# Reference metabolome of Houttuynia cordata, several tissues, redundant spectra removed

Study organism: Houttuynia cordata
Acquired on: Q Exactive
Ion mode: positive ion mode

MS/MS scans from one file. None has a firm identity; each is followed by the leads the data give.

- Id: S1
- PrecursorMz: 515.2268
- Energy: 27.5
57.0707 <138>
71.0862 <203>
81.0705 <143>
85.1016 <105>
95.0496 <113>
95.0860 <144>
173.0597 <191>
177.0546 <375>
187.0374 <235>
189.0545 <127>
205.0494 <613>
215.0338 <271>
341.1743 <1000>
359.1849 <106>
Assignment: Ion formula probably C28H35O9+. (p = 0.79).
Assigned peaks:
- 359.1849: C21H27O5+
- 341.1743: C21H25O4+
- 215.0338: C12H7O4+
- 205.0494: C11H9O4+
- 189.0545: C11H9O3+
- 177.0546: C10H9O3+
- 173.0597: C11H9O2+
- 95.0860: C7H11+
- 95.0496: C6H7O+
- 85.1016: C6H13+
- 81.0705: C6H9+
- 71.0862: C5H11+
- 57.0707: C4H9+

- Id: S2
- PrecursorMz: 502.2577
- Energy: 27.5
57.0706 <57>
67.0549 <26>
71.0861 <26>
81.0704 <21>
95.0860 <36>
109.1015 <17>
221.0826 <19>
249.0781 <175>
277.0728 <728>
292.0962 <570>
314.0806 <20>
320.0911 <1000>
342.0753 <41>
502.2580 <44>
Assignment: Ranked ion formulas (unconfirmed): C31H36NO5+, score 0.87; C23H40N3O7S+, score 0.10. Under C31H36NO5+: assigned ions: 320.0911 C19H14NO4+, 292.0962 C18H14NO3+, 57.0706 C4H9+. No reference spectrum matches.

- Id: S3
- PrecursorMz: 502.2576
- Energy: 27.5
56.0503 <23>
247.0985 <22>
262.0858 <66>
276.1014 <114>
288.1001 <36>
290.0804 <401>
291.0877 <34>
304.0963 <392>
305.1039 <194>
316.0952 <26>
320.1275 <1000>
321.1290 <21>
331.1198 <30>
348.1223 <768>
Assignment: Ranked ion formulas (unconfirmed): C31H36NO5+, score 0.62. Under C31H36NO5+: fragments: 348.1223 C21H18NO4+, 320.1275 C20H18NO3+, 304.0963 C19H14NO3+, 290.0804 C18H12NO3+, 276.1014 C18H14NO2+, 262.0858 C17H12NO2+. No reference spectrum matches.

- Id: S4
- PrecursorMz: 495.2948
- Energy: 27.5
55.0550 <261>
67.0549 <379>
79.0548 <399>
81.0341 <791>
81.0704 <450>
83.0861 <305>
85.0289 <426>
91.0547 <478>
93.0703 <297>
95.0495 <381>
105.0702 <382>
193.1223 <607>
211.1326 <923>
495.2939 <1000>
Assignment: Ion formula probably C27H43O8+. (p = 0.83).
Assigned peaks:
- 495.2939: C27H43O8+ precursor
- 211.1326: C12H19O3+
- 193.1223: C12H17O2+
- 105.0702: C8H9+
- 95.0495: C6H7O+
- 93.0703: C7H9+
- 91.0547: C7H7+
- 85.0289: C4H5O2+
- 83.0861: C6H11+
- 81.0704: C6H9+
- 81.0341: C5H5O+
- 79.0548: C6H7+
- 67.0549: C5H7+
- 55.0550: C4H7+

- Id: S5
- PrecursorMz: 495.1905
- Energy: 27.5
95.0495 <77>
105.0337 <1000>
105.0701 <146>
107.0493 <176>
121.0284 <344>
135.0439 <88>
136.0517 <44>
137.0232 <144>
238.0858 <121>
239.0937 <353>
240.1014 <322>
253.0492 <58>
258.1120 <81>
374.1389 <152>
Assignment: Likely formula C30H26N2O5 ([M+H]+, ion C30H27N2O5+). (p = 0.77).
Assigned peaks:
- 374.1389: C23H20NO4+
- 258.1120: C15H16NO3+
- 253.0492: C15H9O4+
- 240.1014: C15H14NO2+
- 239.0937: C15H13NO2+•
- 238.0858: C15H12NO2+
- 137.0232: C7H5O3+
- 135.0439: C8H7O2+
- 121.0284: C7H5O2+
- 107.0493: C7H7O+
- 105.0701: C8H9+
- 105.0337: C7H5O+
- 95.0495: C6H7O+
Ranked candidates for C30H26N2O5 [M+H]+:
- O=C(NC(Cc1ccc(O)cc1)C(=O)Nc1ccc(C(O)C(=O)c2ccccc2)cc1)c1ccccc1, p=0.38
- not listed, p=0.62

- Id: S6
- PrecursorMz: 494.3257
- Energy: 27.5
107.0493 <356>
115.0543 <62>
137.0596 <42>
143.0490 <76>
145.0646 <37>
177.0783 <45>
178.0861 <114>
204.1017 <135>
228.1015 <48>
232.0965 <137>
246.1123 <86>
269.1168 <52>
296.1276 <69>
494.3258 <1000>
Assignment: Likely formula C31H43NO4 ([M+H]+, ion C31H44NO4+). (p = 0.71).
Assigned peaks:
- 494.3258: C31H44NO4+ precursor
- 296.1276: C18H18NO3+
- 269.1168: C17H17O3+
- 246.1123: C14H16NO3+
- 232.0965: C13H14NO3+
- 228.1015: C14H14NO2+
- 204.1017: C12H14NO2+
- 178.0861: C10H12NO2+
- 177.0783: C10H11NO2+•
- 145.0646: C10H9O+
- 143.0490: C10H7O+
- 137.0596: C8H9O2+
- 115.0543: C9H7+
- 107.0493: C7H7O+

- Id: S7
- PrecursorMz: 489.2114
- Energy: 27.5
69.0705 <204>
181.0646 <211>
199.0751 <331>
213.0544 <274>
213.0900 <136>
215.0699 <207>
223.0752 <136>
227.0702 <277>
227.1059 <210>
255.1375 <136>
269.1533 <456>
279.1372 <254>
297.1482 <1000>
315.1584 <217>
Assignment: Ion formula probably C26H33O9+. (p = 0.78).
Assigned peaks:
- 315.1584: C19H23O4+
- 297.1482: C19H21O3+
- 279.1372: C19H19O2+
- 269.1533: C18H21O2+
- 255.1375: C17H19O2+
- 227.0702: C14H11O3+
- 223.0752: C15H11O2+
- 215.0699: C13H11O3+
- 213.0544: C13H9O3+
- 199.0751: C13H11O2+
- 181.0646: C13H9O+
- 69.0705: C5H9+

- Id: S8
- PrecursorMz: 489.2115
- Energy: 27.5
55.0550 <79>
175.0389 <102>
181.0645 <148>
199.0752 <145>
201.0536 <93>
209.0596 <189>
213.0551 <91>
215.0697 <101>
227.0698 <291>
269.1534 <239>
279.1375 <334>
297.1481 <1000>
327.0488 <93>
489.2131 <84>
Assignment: Ion formula probably C26H33O9+. (p = 0.78).
Assigned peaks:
- 489.2131: C26H33O9+ precursor
- 297.1481: C19H21O3+
- 279.1375: C19H19O2+
- 269.1534: C18H21O2+
- 227.0698: C14H11O3+
- 215.0697: C13H11O3+
- 213.0551: C13H9O3+
- 209.0596: C14H9O2+
- 199.0752: C13H11O2+
- 181.0645: C13H9O+
- 175.0389: C10H7O3+
- 55.0550: C4H7+
